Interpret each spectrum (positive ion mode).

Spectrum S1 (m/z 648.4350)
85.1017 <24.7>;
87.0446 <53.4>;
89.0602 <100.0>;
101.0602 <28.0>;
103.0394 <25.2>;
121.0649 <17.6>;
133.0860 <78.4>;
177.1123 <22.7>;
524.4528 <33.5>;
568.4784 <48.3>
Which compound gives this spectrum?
Ion formula probably C33H62NO11+. This spectrum alone may not be enough to confirm it. Estimated probability 0.69. tR 6.1 min.
Peak formulas, by exact mass: 85.1017: C6H13+; 87.0446: C4H7O2+; 89.0602: C4H9O2+; 101.0602: C5H9O2+; 103.0394: C4H7O3+; 121.0649: C8H9O+; 177.1123: C8H17O4+

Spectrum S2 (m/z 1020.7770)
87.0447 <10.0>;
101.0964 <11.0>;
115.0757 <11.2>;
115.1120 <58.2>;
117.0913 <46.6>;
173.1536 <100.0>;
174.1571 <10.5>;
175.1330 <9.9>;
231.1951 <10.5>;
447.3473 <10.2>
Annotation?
Ion formula probably C52H110NO17+. Estimated probability 0.64. tR 6.1 min.
Peak formulas, by exact mass: 87.0447: C4H7O2+; 101.0964: C6H13O+; 115.0757: C6H11O2+; 115.1120: C7H15O+; 117.0913: C6H13O2+; 173.1536: C10H21O2+; 175.1330: C9H19O3+; 231.1951: C13H27O3+; 447.3473: C28H47O4+
Ranked candidates for C52H106O17 [M+NH4]+: CCCCOCC(C)OCC(C)OCC(C)OCC(C)OCC(C)OCC(C)OCC(C)OCC(C)OCC(C)OCC(C)OCC(C)OCC(C)OCC(C)OCC(C)OCC(C)OCC(C)O 0.48; not listed 0.52

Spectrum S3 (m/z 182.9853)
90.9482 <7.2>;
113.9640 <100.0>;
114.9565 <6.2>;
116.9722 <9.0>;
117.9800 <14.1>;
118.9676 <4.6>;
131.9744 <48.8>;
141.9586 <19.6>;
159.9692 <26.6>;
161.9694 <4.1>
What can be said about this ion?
Reads as inorganic or metal-containing ion. Estimated probability 0.80. tR 6.2 min.

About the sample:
Listed for the study as a whole: Homo sapiens, environmental samples
MS platform: Orbitrap (Q-Exactive)
Preparation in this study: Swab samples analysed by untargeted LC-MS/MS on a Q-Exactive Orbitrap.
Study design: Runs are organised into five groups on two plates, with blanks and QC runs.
Material: swab
